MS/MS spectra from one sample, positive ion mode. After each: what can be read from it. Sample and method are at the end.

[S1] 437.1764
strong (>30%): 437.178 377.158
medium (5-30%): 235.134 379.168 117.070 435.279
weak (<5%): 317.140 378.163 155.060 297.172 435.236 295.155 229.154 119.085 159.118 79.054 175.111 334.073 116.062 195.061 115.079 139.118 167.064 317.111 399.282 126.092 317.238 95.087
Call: Tentative composition C20H30NaO9+. This scan alone may not settle the call. Estimated probability 0.79. RT = 169 s.
Fragment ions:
- 79.054 C6H7+
- 117.070 C9H9+
- 119.085 C9H11+
- 175.111 C12H15O+
- 195.061 C8H12NaO4+
- 377.158 C20H25O7+ (H5NaO2 lost)
- 437.178 C20H30NaO9+ precursor

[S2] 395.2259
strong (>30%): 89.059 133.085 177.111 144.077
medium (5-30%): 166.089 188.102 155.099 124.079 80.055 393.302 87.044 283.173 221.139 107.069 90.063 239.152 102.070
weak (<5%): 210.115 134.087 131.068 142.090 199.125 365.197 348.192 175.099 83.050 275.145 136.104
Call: Tentative composition C18H35O9+. This scan alone may not settle the call. Estimated probability 0.54. RT = 139 s.
Fragment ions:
- 87.044 C4H7O2+
- 89.059 C4H9O2+
- 133.085 C6H13O3+
- 177.111 C8H17O4+

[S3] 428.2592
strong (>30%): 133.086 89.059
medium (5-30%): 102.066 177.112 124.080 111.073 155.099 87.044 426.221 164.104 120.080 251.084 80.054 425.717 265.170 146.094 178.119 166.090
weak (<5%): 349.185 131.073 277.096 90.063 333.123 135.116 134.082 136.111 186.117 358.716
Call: Low-mass fragments fit 133.086 C6H13O3+, 102.066 C3H8N3O+, 89.059 C4H9O2+, 87.044 C4H7O2+. Commonly read as 133.086 (polyethylene glycol unit), 89.059 (polyethylene glycol unit), though other structures fit. No formula scored well. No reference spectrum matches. RT = 145 s

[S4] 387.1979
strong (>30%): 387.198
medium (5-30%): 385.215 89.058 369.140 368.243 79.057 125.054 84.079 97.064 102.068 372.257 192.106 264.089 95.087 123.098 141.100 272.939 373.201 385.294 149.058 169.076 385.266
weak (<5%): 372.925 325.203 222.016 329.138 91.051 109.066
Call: Tentative composition C17H32NaO8+. This ion alone may not settle the call. RT = 156 s

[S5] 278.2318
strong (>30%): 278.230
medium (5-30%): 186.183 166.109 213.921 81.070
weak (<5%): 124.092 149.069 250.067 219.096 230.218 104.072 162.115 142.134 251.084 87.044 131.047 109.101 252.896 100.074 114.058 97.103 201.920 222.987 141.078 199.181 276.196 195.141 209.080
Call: No formula scored well. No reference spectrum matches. RT = 159 s

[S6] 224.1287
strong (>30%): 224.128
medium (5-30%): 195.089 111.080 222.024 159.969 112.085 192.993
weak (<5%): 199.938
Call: Tentative composition C12H18NO3+. This scan alone may not settle the call. RT = 156 s

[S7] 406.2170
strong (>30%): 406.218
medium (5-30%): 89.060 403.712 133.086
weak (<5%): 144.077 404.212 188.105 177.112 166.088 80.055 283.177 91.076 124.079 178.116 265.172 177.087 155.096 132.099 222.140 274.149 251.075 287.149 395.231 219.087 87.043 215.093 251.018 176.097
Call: Low-mass fragments fit 91.076 C4H11O2+, 89.060 C4H9O2+. Commonly read as 89.060 (polyethylene glycol unit), though other structures fit. No formula scored well. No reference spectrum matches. RT = 138 s

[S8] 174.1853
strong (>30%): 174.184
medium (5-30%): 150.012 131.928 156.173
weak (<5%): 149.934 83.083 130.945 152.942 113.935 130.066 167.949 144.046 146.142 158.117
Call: Tentative composition C10H24NO+. This scan alone may not settle the call. RT = 141 s

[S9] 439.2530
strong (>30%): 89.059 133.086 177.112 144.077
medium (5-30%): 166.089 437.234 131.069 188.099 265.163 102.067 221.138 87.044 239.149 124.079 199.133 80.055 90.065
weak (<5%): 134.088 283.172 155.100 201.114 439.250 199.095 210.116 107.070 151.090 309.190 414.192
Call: Low-mass fragments fit 133.086 C6H13O3+, 89.059 C4H9O2+, 87.044 C4H7O2+. Commonly read as 133.086 (polyethylene glycol unit), 89.059 (polyethylene glycol unit), though other structures fit. No formula scored well. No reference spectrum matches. RT = 145 s

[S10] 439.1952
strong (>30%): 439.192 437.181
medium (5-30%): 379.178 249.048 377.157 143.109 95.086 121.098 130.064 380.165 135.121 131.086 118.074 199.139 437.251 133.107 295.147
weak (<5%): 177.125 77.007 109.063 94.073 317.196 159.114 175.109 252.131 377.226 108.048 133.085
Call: Tentative composition C20H32NaO9+. This scan alone may not settle the call. RT = 172 s

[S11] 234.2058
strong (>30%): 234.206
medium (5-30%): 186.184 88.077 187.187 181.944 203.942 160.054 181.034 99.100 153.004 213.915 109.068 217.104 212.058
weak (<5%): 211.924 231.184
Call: Ion formula C12H28NO3+; adduct and structure open. This scan alone may not settle the call. RT = 153 s

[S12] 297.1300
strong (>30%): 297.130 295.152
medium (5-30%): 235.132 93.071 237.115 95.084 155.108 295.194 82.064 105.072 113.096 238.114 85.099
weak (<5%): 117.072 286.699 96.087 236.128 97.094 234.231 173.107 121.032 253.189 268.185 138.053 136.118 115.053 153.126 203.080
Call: Ion formula C13H22NaO6+; adduct and structure open. This scan alone may not settle the call. RT = 171 s

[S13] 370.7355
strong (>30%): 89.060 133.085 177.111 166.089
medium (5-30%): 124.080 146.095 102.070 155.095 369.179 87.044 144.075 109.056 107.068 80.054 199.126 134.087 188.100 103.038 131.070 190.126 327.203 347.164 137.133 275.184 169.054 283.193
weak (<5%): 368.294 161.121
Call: Low-mass fragments fit 133.085 C6H13O3+, 131.070 C6H11O3+, 89.060 C4H9O2+. Commonly read as 133.085 (polyethylene glycol unit), 89.060 (polyethylene glycol unit), though other structures fit. No formula scored well. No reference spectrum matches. RT = 136 s

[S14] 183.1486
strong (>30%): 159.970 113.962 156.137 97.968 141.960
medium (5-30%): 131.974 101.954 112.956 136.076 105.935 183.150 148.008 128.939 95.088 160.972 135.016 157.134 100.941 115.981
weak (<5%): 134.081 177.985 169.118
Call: Reads as inorganic or metal-containing ion. Estimated probability 0.80. RT = 137 s

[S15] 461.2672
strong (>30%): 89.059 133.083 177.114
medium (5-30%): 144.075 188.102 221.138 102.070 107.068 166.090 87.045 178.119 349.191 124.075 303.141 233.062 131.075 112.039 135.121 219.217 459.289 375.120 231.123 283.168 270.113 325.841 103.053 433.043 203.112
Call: Low-mass fragments fit 124.075 C7H10NO+, 112.039 C5H6NO2+, 103.053 C8H7+, 89.059 C4H9O2+. Commonly read as 89.059 (polyethylene glycol unit), though other structures fit. No formula scored well. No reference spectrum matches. RT = 147 s

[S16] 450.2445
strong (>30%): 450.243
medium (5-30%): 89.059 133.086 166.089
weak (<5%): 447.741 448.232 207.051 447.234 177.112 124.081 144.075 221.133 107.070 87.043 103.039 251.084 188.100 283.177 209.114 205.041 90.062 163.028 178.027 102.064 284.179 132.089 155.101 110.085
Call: Tentative composition C22H37NNaO7+. This ion alone may not settle the call. Estimated probability 0.50. RT = 144 s.
Fragment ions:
- 87.043 C4H7O2+
- 89.059 C4H9O2+
- 103.039 C4H7O3+
- 107.070 C4H11O3+
- 133.086 C6H13O3+
- 177.112 C8H17O4+
- 207.051 C10H9NO4+•
- 209.114 C10H18NaO3+
- 450.243 C22H37NNaO7+ precursor

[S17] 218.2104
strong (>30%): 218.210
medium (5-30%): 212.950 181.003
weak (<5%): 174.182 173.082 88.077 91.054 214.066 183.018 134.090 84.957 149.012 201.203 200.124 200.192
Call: Tentative composition C12H28NO2+. This scan alone may not settle the call. RT = 137 s

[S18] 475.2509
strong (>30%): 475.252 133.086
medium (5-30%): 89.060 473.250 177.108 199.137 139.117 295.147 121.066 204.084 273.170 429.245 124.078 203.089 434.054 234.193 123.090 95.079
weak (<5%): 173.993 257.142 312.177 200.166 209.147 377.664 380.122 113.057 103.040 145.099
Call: Tentative composition C21H40NaO10+. This ion alone may not settle the call. RT = 161 s

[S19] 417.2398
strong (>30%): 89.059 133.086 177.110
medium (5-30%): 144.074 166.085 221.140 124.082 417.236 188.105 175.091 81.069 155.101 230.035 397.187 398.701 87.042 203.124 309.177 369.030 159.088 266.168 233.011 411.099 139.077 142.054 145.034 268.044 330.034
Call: Low-mass fragments fit 133.086 C6H13O3+, 89.059 C4H9O2+, 81.069 C6H9+. Commonly read as 133.086 (polyethylene glycol unit), 89.059 (polyethylene glycol unit), though other structures fit. No formula scored well. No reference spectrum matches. RT = 144 s

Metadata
Sample origin: Homo sapiens
MS platform: maXis
Extract: 90% ethanol
Material: feces (swab extract)
Title: AMG 500 09202016
